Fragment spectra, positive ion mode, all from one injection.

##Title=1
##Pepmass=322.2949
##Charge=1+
- 89.0598:100
- 151.0966:82 (C6H15O4+ loss of C11H25N)
- 57.0704:26 (C4H9+)
- 71.0858:24 (C5H11+)
- 133.0861:21
- 85.1013:20 (C6H13+)
- 305.2693:12 (C17H37O4+ loss of NH3)
- 80.9479:7
- 107.0703:7 (C4H11O3+)
$$$$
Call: Likely 2-[2-(2-undecoxyethoxy)ethoxy]ethanol, CCCCCCCCCCCOCCOCCOCCO or a close isomer (C17H36O4, [M+NH4]+). Class: Organooxygen compounds. Eluted at 4.7 min.
Structure candidates for C17H36O4 [M+NH4]+, most likely first: 2-[2-(2-undecoxyethoxy)ethoxy]ethanol, CCCCCCCCCCCOCCOCCOCCO, p=72% | not listed, p=28%

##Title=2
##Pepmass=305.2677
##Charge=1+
- 89.0597:100
- 91.0542:35 (C7H7+)
- 151.0963:30 (C6H15O4+ loss of C11H22)
- 57.0704:28 (C4H9+)
- 71.0859:24 (C5H11+)
- 90.9768:22
- 85.1013:18 (C6H13+)
- 147.1166:18 (C11H15+ loss of C6H22O4)
- 133.0860:17
- 212.2373:17
- 287.2368:16
- 109.1015:16 (C8H13+ loss of C9H24O4)
- 201.1643:15
- 58.0657:15
- 95.0857:15 (C7H11+)
- 69.0702:14 (C5H9+)
- 81.0702:12 (C6H9+)
- 127.1120:11 (C8H15O+ loss of C9H22O3)
- 135.1169:11 (C10H15+ loss of C7H22O4)
- 119.0857:11 (C9H11+ loss of C8H26O4)
- 121.1014:10 (C9H13+ loss of C8H24O4)
- 105.0702:10 (C8H9+)
$$$$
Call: Tentatively 2-[2-(2-undecoxyethoxy)ethoxy]ethanol, CCCCCCCCCCCOCCOCCOCCO or a related isomer (C17H36O4, [M+H]+). Class: Organooxygen compounds. Eluted at 4.7 min.
Structure candidates for C17H36O4 [M+H]+, most likely first: 2-[2-(2-undecoxyethoxy)ethoxy]ethanol, CCCCCCCCCCCOCCOCCOCCO, p=59% | not listed, p=41%

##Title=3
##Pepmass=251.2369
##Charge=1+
- 169.1588:100 (C11H21O+ loss of C6H10)
- 95.0856:75 (C7H11+ loss of C10H20O)
- 251.2372:68 (C17H31O+ precursor)
- 81.0701:48 (C6H9+ loss of C11H22O)
- 109.1014:42 (C8H13+ loss of C9H18O)
- 57.0340:29 (C3H5O+ loss of C14H26)
- 67.0545:27 (C5H7+ loss of C12H24O)
- 57.0704:25 (C4H9+ loss of C13H22O)
- 71.0858:22 (C5H11+ loss of C12H20O)
- 69.0703:20 (C5H9+ loss of C12H22O)
- 121.1014:19 (C9H13+ loss of C8H18O)
- 83.0858:14 (C6H11+ loss of C11H20O)
- 97.1015:12 (C7H13+ loss of C10H18O)
- 141.1273:11 (C9H17O+ loss of C8H14)
- 135.1171:9 (C10H15+ loss of C7H16O)
- 151.1484:9 (C11H19+ loss of C6H12O)
- 93.0704:8 (C7H9+ loss of C10H22O)
- 55.0548:5 (C4H7+ loss of C13H24O)
- 170.1631:4
$$$$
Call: C17H31O+; most likely C17H30O as [M+H]+. No structure assigned. Eluted at 4.7 min.
Structure candidates for C17H30O [M+H]+, most likely first: CCCCCCCCC(=O)C=CC1CCCCC1 (in silico), p=11% | not listed, p=89%

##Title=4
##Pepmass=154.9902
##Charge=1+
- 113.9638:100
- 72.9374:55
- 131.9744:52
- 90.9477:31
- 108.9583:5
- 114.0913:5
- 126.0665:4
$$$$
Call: Likely inorganic or metal-containing ion. Eluted at 4.7 min.

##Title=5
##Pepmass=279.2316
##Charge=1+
- 149.0235:100
- 95.0857:36 (C7H11+ loss of C11H20O2)
- 81.0701:34 (C6H9+ loss of C12H22O2)
- 67.0546:32 (C5H7+)
- 69.0702:32 (C5H9+)
- 153.1274:28 (C10H17O+ loss of C8H14O)
- 121.1013:23 (C9H13+ loss of C9H18O2)
- 109.1011:23 (C8H13+ loss of C10H18O2)
- 57.0704:22 (C4H9+)
- 93.0700:21 (C7H9+ loss of C11H22O2)
- 279.2309:20 (C18H31O2+ precursor)
- 83.0857:18 (C6H11+ loss of C12H20O2)
- 135.1171:17 (C10H15+ loss of C8H16O2)
- 107.0855:17 (C8H11+ loss of C10H20O2)
- 55.0183:13 (C3H3O+)
- 123.1168:12 (C9H15+ loss of C9H16O2)
- 80.9481:10
- 79.0544:9 (C6H7+)
- 243.2108:8 (C18H27+ loss of 2 H2O)
- 137.1329:7 (C10H17+ loss of C8H14O2)
- 149.1325:7 (C11H17+ loss of C7H14O2)
- 233.2274:6 (C17H29+ loss of CH2O2)
$$$$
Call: Composition C18H31O2+; not identified further. Eluted at 4.8 min.

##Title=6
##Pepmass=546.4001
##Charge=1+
- 89.0598:100
- 133.0859:71
- 121.0648:37 (C8H9O+)
- 71.0858:37 (C5H11+)
- 291.2329:32 (C19H31O2+)
- 177.1123:28
- 85.1012:25 (C6H13+)
- 247.2056:23 (C17H27O+)
- 57.0705:21 (C4H9+)
- 165.0917:19 (C10H13O2+)
- 209.1176:13 (C12H17O3+)
- 403.2354:12 (C20H35O8+ loss of C9H21N)
- 529.3763:12 (C29H53O8+ loss of NH3)
- 147.0808:10 (C10H11O+)
- 87.0443:5 (C4H7O2+)
- 135.0810:5 (C9H11O+)
$$$$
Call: Tentatively CCCCCCCCCc1ccc(OCCOCCOCCOCCOCCOCCOCCO)cc1 or a related isomer (C29H52O8, [M+NH4]+). Eluted at 4.8 min.
Structure candidates for C29H52O8 [M+NH4]+, most likely first: CCCCCCCCCc1ccc(OCCOCCOCCOCCOCCOCCOCCO)cc1, p=22% | CCCCCCC(C)(C)c1ccc(OCCOCCOCCOCCOCCOCCOCCO)cc1, p=18% | not listed, p=60%

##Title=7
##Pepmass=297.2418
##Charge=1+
- 95.0856:100 (C7H11+)
- 121.1014:94 (C9H13+ loss of C9H20O3)
- 81.0701:86 (C6H9+)
- 135.1171:79 (C10H15+ loss of C8H18O3)
- 233.2265:65 (C17H29+ loss of CH2O2 + H2O)
- 83.0858:60 (C6H11+)
- 107.0856:58 (C8H11+ loss of C10H22O3)
- 69.0703:56 (C5H9+)
- 93.0700:54 (C7H9+)
- 109.1014:52 (C8H13+ loss of C10H20O3)
- 67.0546:52 (C5H7+)
- 97.1012:35 (C7H13+)
- 79.0544:35 (C6H7+)
- 279.2327:34 (C18H31O2+ loss of H2O)
- 123.1168:32 (C9H15+ loss of C9H18O3)
- 261.2217:30 (C18H29O+ loss of 2 H2O)
- 137.1326:26 (C10H17+ loss of C8H16O3)
- 55.0547:26 (C4H7+)
- 57.0703:24 (C4H9+)
- 149.1328:24 (C11H17+ loss of C7H16O3)
- 243.2109:19 (C18H27+ loss of 3 H2O)
- 167.1436:17 (C11H19O+ loss of C7H14O2)
$$$$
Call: Composition C18H33O3+; not identified further. Eluted at 4.8 min.

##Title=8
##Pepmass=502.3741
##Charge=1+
- 89.0598:100
- 133.0860:71
- 121.0649:54 (C8H9O+)
- 71.0859:47 (C5H11+)
- 359.2067:46 (C18H31O7+ loss of C9H21N)
- 165.0913:43 (C10H13O2+)
- 291.2308:28
- 85.1013:27 (C6H13+)
- 485.3472:24 (C27H49O7+ loss of NH3)
- 57.0704:21 (C4H9+)
- 247.2059:21 (C17H27O+)
- 209.1171:17 (C12H17O3+)
- 177.1121:17
- 147.0805:12 (C10H11O+)
- 447.3457:6
- 87.0440:5 (C4H7O2+)
- 80.9479:5
- 271.1544:5 (C14H23O5+)
- 163.1118:4 (C11H15O+)
$$$$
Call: Tentatively CCCCCCCCCc1ccc(OCCOCCOCCOCCOCCOCCO)cc1 or a related isomer (C27H48O7, [M+NH4]+). Class: Benzene and substituted derivatives. Eluted at 4.8 min.
Structure candidates for C27H48O7 [M+NH4]+, most likely first: CCCCCCC(C)(C)c1ccc(OCCOCCOCCOCCOCCOCCO)cc1, p=21% | CCCCCCCCCc1ccc(OCCOCCOCCOCCOCCOCCO)cc1, p=14% | not listed, p=65%

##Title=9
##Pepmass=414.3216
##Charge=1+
- 271.1539:100 (C14H23O5+ loss of C9H21N)
- 121.0649:63 (C8H9O+)
- 89.0598:53
- 165.0912:44 (C10H13O2+)
- 71.0858:40 (C5H11+)
- 133.0860:32
- 85.1013:24 (C6H13+)
- 57.0704:20 (C4H9+)
- 209.1173:14 (C12H17O3+)
- 93.0701:8 (C7H9+)
- 177.1121:7
- 397.2953:7 (C23H41O5+ loss of NH3)
- 272.1582:6
- 119.0857:6 (C9H11+)
- 291.2319:6
$$$$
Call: Tentatively nonoxynol 4, CCCCCCCCCc1ccc(OCCOCCOCCOCCO)cc1 or a related isomer (C23H40O5, [M+NH4]+). Eluted at 4.8 min.
Structure candidates for C23H40O5 [M+NH4]+, most likely first: CCCCCCC(C)(C)c1ccc(OCCOCCOCCOCCO)cc1, p=30% | nonoxynol 4, CCCCCCCCCc1ccc(OCCOCCOCCOCCO)cc1, p=19% | not listed, p=51%

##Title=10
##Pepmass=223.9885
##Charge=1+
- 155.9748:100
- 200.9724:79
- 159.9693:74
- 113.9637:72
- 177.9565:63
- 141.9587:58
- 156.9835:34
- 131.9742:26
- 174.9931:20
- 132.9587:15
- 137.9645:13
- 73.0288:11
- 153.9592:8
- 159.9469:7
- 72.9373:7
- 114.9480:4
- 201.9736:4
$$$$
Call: Likely inorganic or metal-containing ion. Eluted at 4.8 min.

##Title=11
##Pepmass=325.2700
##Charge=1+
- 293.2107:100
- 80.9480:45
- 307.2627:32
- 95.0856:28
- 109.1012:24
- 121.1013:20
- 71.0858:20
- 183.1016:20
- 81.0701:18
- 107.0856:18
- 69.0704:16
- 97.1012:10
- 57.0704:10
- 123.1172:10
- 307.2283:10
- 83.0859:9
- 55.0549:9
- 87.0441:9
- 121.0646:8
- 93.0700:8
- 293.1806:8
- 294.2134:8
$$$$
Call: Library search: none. Formula: undetermined. Small ions: 123.1172 C9H15+, 121.1013 C9H13+, 109.1012 C8H13+, 107.0856 C8H11+, 97.1012 C7H13+, 95.0856 C7H11+, 93.0700 C7H9+, 87.0441 C4H7O2+, 83.0859 C6H11+, 81.0701 C6H9+, 71.0858 C5H11+, 69.0704 C5H9+, 57.0704 C4H9+, 55.0549 C4H7+. Eluted at 4.8 min.

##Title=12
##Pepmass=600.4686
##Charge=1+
- 89.0598:100 (C4H9O2+)
- 133.0858:48 (C6H13O3+)
- 177.1123:21 (C8H17O4+)
- 415.2551:6 (C18H39O10+ loss of C12H27N)
$$$$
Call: Likely Polidocanol, CCCCCCCCCCCCOCCOCCOCCOCCOCCOCCOCCOCCOCCO or a close isomer (C30H62O10, [M+NH4]+). Class: Organooxygen compounds. Eluted at 4.8 min.
Structure candidates for C30H62O10 [M+NH4]+, most likely first: Polidocanol, CCCCCCCCCCCCOCCOCCOCCOCCOCCOCCOCCOCCOCCO, p=86% | not listed, p=14%

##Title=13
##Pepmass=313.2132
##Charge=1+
- 313.2126:100 (C19H30NaO2+ precursor)
- 80.9481:5
- 81.0701:5 (C6H9+)
- 83.0855:4 (C6H11+)
- 109.1016:4 (C8H13+)
- 97.1013:4 (C7H13+)
- 121.1012:4 (C9H13+ loss of C10H17NaO2)
- 91.0545:3 (C7H7+)
- 182.8333:3
- 95.0856:3 (C7H11+)
- 87.9354:2
- 78.9123:2
- 66.9600:2
$$$$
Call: Composition C19H30NaO2+; not identified further. Another ion of the same compound would help confirm this. Eluted at 4.8 min.

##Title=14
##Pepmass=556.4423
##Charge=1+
- 89.0598:100 (C4H9O2+)
- 133.0859:64 (C6H13O3+)
- 371.2286:17 (C16H35O9+ loss of C12H27N)
- 177.1124:15 (C8H17O4+)
$$$$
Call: Likely Octaethylene glycol monododecyl ether, CCCCCCCCCCCCOCCOCCOCCOCCOCCOCCOCCOCCO or a close isomer (C28H58O9, [M+NH4]+). Class: Organooxygen compounds. Eluted at 4.8 min.
Structure candidates for C28H58O9 [M+NH4]+, most likely first: Octaethylene glycol monododecyl ether, CCCCCCCCCCCCOCCOCCOCCOCCOCCOCCOCCOCCO, p=74% | not listed, p=26%

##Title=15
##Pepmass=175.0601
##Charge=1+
- 69.0338:100 (C4H5O+ loss of C3H6O4)
- 83.0494:80 (C5H7O+ loss of C2H4O4)
- 151.9384:51
- 111.0441:38 (C6H7O2+ loss of CH2O2 + H2O)
- 129.0551:28 (C6H9O3+ loss of CH2O2)
- 147.0659:28 (C6H11O4+ loss of CO)
- 85.0285:27 (C4H5O2+ loss of C3H6O3)
- 87.0441:25 (C4H7O2+ loss of C3H4O3)
- 99.0443:20 (C5H7O2+ loss of C2H4O3)
- 103.0390:18 (C4H7O3+ loss of C3H4O2)
- 55.0548:18 (C4H7+ loss of C3H4O5)
- 61.0289:18 (C2H5O2+ loss of C5H6O3)
- 57.0340:16 (C3H5O+ loss of C4H6O4)
- 175.0603:14 (C7H11O5+ precursor)
- 81.0336:10 (C5H5O+ loss of C2H6O4)
- 71.0497:9 (C4H7O+ loss of C3H4O4)
- 133.9277:9
- 118.0865:6
- 92.9002:6
- 73.0287:4 (C3H5O2+ loss of C4H6O3)
$$$$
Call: C7H11O5+; most likely C7H10O5 as [M+H]+. No structure assigned. Eluted at 4.8 min.
Structure candidates, most likely first: O=COC1COC2C(O)COC12 as [M+H]+, p=41% | [2-(3,4-dihydroxyoxolan-2-yl)-2-hydroxyethyl] formate, O=COCC(O)C1OCC(O)C1O as [M+H-H2O]+, p=6% | 3,5,10,11-tetraoxatricyclo[6.2.1.02,6]undecan-7-ol, OC1C2COC(O2)C2OCOC12 as [M+H]+, p=6% | not listed, p=47%

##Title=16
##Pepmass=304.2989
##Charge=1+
- 304.2993:100 (C21H38N+ precursor)
- 91.0543:50 (C7H7+)
- 212.2376:31 (C14H30N+ loss of C7H8)
- 90.9767:28
- 101.0712:16
- 58.0657:14 (C3H8N+)
- 287.2376:5
- 109.1013:4 (C8H13+ loss of C13H25N)
- 95.0853:4 (C7H11+)
- 121.1013:3 (C9H13+ loss of C12H25N)
- 113.0595:3
- 57.0704:3 (C4H9+)
- 195.0553:3
- 280.9593:3
- 148.8459:3
- 219.8738:3
- 109.0653:2
- 76.8876:2
$$$$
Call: Likely Benzododecinium, CCCCCCCCCCCC[N+](C)(C)Cc1ccccc1 or a close isomer (C21H38N, [M]+). Class: Benzene and substituted derivatives. Eluted at 4.8 min.
Structure candidates for C21H38N [M]+, most likely first: Benzododecinium, CCCCCCCCCCCC[N+](C)(C)Cc1ccccc1, p=72% | not listed, p=28%

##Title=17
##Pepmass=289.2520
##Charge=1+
- 271.2418:100 (C20H31+ loss of H2O)
- 81.0700:89 (C6H9+)
- 121.1012:86 (C9H13+ loss of C11H20O)
- 95.0856:66 (C7H11+ loss of C13H22O)
- 107.0856:64 (C8H11+ loss of C12H22O)
- 161.1325:59 (C12H17+ loss of C8H16O)
- 109.1012:58 (C8H13+ loss of C12H20O)
- 215.1797:54 (C16H23+ loss of C4H10O)
- 289.2536:41 (C20H33O+ precursor)
- 135.1169:39 (C10H15+ loss of C10H18O)
- 123.1171:37 (C9H15+ loss of C11H18O)
- 149.1326:36 (C11H17+ loss of C9H16O)
- 93.0699:31 (C7H9+ loss of C13H24O)
- 147.1167:30 (C11H15+ loss of C9H18O)
- 119.0856:27 (C9H11+ loss of C11H22O)
- 105.0701:26 (C8H9+ loss of C12H24O)
- 159.1169:25 (C12H15+ loss of C8H18O)
- 69.0702:25 (C5H9+)
- 57.0704:23 (C4H9+)
- 189.1644:18 (C14H21+ loss of C6H12O)
- 175.1487:17 (C13H19+ loss of C7H14O)
- 173.1335:17 (C13H17+ loss of C7H16O)
$$$$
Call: C20H33O+; most likely C20H34O2 as [M+H-H2O]+. No structure assigned. Class: Fatty Acyls. Eluted at 4.8 min.

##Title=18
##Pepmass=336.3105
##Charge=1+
- 151.0967:100 (C6H15O4+ loss of C12H27N)
- 89.0598:89
- 133.0860:12
- 107.0705:6 (C4H11O3+)
$$$$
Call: Likely Triethylene Glycol Monododecyl Ether, CCCCCCCCCCCCOCCOCCOCCO or a close isomer (C18H38O4, [M+NH4]+). Class: Organooxygen compounds. Eluted at 4.9 min.
Structure candidates for C18H38O4 [M+NH4]+, most likely first: Triethylene Glycol Monododecyl Ether, CCCCCCCCCCCCOCCOCCOCCO, p=78% | 2-[2-(2-dodecan-2-yloxyethoxy)ethoxy]ethanol, CCCCCCCCCCC(C)OCCOCCOCCO, p=5% | 2-[2-(2-dodecan-3-yloxyethoxy)ethoxy]ethanol, CCCCCCCCCC(CC)OCCOCCOCCO, p=4% | not listed, p=13%

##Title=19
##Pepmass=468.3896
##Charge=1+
- 89.0598:100
- 283.1747:52 (C12H27O7+ loss of C12H27N)
- 133.0860:49
- 177.1121:21
- 80.9480:17
- 246.0980:4
$$$$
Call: C24H54NO7+; most likely C24H50O7 as [M+NH4]+. No structure assigned. Class: Organooxygen compounds. Eluted at 4.9 min.
Structure candidates for C24H50O7 [M+NH4]+, most likely first: Hexaethylene glycol monododecyl ether, CCCCCCCCCCCCOCCOCCOCCOCCOCCOCCO, p=15% | CCCCCCCCCCC(C)OCCOCCOCCOCCOCCOCCO (in silico), p=5% | CCCCCCCC(CCCC)OCCOCCOCCOCCOCCOCCO, p=4% | not listed, p=76%

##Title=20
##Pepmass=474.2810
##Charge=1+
- 123.1169:100 (C9H15+)
- 84.0446:90 (C4H6NO+)
- 125.0962:61 (C8H13O+)
- 56.0500:39 (C3H6N+)
- 122.1092:38
- 86.0602:31 (C4H8NO+)
- 55.0547:30 (C4H7+)
- 170.1180:29 (C9H16NO2+)
- 83.0494:27 (C5H7O+)
- 107.0855:25 (C8H11+)
- 140.1198:17
- 152.1074:16 (C9H14NO+)
- 56.0626:15
- 83.0858:15 (C6H11+)
- 81.0699:12 (C6H9+)
- 59.0496:11 (C3H7O+)
- 89.0598:9 (C4H9O2+)
- 447.3448:9
- 112.0884:8
- 139.1120:8 (C9H15O+)
- 377.3244:7
- 124.0758:7 (C7H10NO+)
$$$$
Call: C22H40N3O8+; most likely C22H36N2O8 as [M+NH4]+. No structure assigned. Another ion of the same compound would help confirm this. Eluted at 4.9 min.

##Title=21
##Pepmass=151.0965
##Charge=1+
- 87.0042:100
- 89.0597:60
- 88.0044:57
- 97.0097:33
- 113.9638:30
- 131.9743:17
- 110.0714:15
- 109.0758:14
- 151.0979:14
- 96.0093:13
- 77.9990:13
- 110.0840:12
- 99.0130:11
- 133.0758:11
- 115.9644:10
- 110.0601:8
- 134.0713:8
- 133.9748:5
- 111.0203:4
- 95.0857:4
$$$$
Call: Ion formula probably C6H15O4+. Some main peaks are unassigned, so the spectrum may be mixed. Eluted at 4.9 min.

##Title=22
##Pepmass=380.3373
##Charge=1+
- 195.1229:100 (C8H19O5+ loss of C12H27N)
- 89.0598:97
- 133.0861:52
- 151.0964:10 (C6H15O4+)
- 80.9481:9
- 107.0707:8 (C4H11O3+)
- 177.1124:5
$$$$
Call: Tentatively 3,6,9,12-Tetraoxatetracosan-1-ol, CCCCCCCCCCCCOCCOCCOCCOCCO or a related isomer (C20H42O5, [M+NH4]+). Class: Organooxygen compounds. Eluted at 4.9 min.
Structure candidates for C20H42O5 [M+NH4]+, most likely first: 3,6,9,12-Tetraoxatetracosan-1-ol, CCCCCCCCCCCCOCCOCCOCCOCCO, p=69% | 2-[2-[2-(2-dodecan-2-yloxyethoxy)ethoxy]ethoxy]ethanol, CCCCCCCCCCC(C)OCCOCCOCCOCCO, p=9% | 2-[2-[2-(2-dodecan-3-yloxyethoxy)ethoxy]ethoxy]ethanol, CCCCCCCCCC(CC)OCCOCCOCCOCCO, p=6% | not listed, p=16%

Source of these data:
Source given for the study: environmental samples
MS platform: Q Exactive
Preparation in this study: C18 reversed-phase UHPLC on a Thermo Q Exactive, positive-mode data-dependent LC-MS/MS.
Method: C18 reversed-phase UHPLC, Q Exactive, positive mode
Dataset: EMP 500 Metabolomics
Keywords: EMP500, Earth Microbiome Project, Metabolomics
